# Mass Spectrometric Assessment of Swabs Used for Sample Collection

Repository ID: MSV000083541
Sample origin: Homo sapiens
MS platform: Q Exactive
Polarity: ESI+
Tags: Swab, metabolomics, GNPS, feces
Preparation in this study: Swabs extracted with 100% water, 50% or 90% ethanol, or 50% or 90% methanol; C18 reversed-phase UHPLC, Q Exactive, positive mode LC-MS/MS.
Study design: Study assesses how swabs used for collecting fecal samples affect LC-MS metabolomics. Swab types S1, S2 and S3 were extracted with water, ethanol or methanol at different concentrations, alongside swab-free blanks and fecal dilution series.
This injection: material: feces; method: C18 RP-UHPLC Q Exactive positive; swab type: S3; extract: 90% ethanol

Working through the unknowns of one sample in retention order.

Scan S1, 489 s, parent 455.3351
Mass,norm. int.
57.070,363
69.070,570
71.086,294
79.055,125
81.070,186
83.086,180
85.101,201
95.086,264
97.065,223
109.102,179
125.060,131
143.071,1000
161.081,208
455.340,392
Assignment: By mass alone: 143.071 C7H11O3+, 97.065 C6H9O+, 95.086 C7H11+, 85.101 C6H13+, 81.070 C6H9+, 71.086 C5H11+, 69.070 C5H9+, 57.070 C4H9+. Tentative formulas, best first: C26H47O6+, score 0.48. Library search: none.

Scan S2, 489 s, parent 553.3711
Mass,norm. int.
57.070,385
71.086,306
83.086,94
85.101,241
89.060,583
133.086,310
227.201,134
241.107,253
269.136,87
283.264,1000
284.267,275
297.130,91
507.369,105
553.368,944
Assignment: By mass alone: 133.086 C6H13O3+, 89.060 C4H9O2+, 85.101 C6H13+, 83.086 C6H11+, 71.086 C5H11+, 57.070 C4H9+. Commonly read as 133.086 (polyethylene glycol unit), 89.060 (polyethylene glycol unit), though other structures fit. No formula scored well. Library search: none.

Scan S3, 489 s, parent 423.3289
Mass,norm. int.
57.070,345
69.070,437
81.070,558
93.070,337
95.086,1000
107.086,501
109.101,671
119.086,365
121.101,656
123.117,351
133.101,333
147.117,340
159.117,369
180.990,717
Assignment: By mass alone: 159.117 C12H15+, 123.117 C9H15+, 119.086 C9H11+, 109.101 C8H13+, 107.086 C8H11+, 95.086 C7H11+, 81.070 C6H9+, 69.070 C5H9+. No formula scored well. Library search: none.

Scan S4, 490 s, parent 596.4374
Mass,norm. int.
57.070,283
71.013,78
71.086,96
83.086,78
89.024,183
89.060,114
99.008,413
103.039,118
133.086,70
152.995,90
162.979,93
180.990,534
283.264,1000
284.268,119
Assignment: [M+NH4]+ of C30H58O10; a weak lead is CCCCCCCCCCCCCCCC(=O)OCCOCCOCCOCCOCCOCCOCC(=O)O or something close to it. This ion alone may not settle the call.

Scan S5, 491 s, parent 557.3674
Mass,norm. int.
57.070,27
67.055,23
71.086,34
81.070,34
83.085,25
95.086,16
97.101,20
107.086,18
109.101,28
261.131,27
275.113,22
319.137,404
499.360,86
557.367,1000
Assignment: [M+Na]+ of C28H54O9; a weak lead is CCCCCCCCCCCCCCCC(=O)OCCOCCOCCOCCOCCOCC(=O)O or something close to it. A better scan would help confirm this.
Chance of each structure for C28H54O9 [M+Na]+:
- 65% CCCCCCCCCCCCCCCC(=O)OCCOCCOCCOCCOCCOCC(=O)O
- 35% other

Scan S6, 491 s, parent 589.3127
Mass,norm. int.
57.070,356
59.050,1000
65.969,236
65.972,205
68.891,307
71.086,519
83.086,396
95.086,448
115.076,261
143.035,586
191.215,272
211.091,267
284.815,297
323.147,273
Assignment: By mass alone: 115.076 C6H11O2+, 95.086 C7H11+, 83.086 C6H11+, 71.086 C5H11+, 59.050 C3H7O+, 57.070 C4H9+. Tentative formulas, best first: C32H49N2O4S2+, score 0.10. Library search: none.

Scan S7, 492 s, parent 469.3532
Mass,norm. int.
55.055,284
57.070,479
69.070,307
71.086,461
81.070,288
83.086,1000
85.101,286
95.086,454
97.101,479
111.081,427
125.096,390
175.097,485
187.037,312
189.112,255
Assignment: Ion formula probably C27H49O6+.

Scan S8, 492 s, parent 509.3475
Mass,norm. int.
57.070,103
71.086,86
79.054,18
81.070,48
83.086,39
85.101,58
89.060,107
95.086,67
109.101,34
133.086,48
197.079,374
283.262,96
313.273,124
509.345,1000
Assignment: C27H50NaO7+; most likely C27H50O7 as [M+Na]+. No structure assigned.

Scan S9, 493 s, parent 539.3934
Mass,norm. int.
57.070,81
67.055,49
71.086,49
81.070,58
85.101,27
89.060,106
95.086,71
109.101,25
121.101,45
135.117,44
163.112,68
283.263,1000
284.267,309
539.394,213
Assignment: Ion formula probably C31H55O7+.

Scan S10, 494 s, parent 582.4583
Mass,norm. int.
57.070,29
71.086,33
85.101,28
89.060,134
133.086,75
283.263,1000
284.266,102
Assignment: Fragments: 283.263 C18H35O2+, 133.086 C6H13O3+, 89.060 C4H9O2+. [M+NH4]+ of C30H60O9; probably CCCCCCCCCCCCCCCC(=O)OCCOCCOCCOCCOCCOCCOCCO or a near isomer.
Chance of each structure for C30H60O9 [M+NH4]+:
- 73% CCCCCCCCCCCCCCCC(=O)OCCOCCOCCOCCOCCOCCOCCO
- 27% other

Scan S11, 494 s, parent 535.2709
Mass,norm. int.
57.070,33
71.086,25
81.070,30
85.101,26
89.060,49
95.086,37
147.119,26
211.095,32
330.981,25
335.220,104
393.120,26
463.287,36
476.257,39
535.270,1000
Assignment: By mass alone: 95.086 C7H11+, 89.060 C4H9O2+, 85.101 C6H13+, 81.070 C6H9+, 71.086 C5H11+, 57.070 C4H9+. Commonly read as 89.060 (polyethylene glycol unit), though other structures fit. No formula scored well. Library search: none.

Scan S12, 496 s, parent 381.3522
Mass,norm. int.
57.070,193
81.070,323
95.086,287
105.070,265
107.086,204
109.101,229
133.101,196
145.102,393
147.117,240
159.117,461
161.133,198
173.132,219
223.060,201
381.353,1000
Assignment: Fragment formulas: 159.117 C12H15+, 147.117 C11H15+, 145.102 C11H13+, 105.070 C8H9+, 95.086 C7H11+, 81.070 C6H9+. C28H45+; most likely C28H48O2 as [M+H-2H2O]+. No structure assigned. Likely class: Steroids and steroid derivatives.

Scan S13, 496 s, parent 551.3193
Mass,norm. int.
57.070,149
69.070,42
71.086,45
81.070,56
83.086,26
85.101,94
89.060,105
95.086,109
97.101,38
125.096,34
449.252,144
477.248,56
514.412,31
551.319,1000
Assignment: Ion formula probably C28H48NaO9+. This ion alone may not settle the call.

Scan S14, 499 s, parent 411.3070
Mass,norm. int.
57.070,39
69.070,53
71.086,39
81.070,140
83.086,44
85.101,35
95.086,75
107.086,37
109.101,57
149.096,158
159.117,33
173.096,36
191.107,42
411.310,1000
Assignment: Ion formula probably C22H44NaO5+. This ion alone may not settle the call.

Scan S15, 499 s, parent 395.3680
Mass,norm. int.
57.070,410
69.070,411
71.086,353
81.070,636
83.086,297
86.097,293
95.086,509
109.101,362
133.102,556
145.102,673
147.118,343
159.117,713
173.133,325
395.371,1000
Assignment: By mass alone: 159.117 C12H15+, 145.102 C11H13+, 133.102 C10H13+, 109.101 C8H13+, 95.086 C7H11+, 81.070 C6H9+, 69.070 C5H9+, 57.070 C4H9+. No formula scored well. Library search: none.
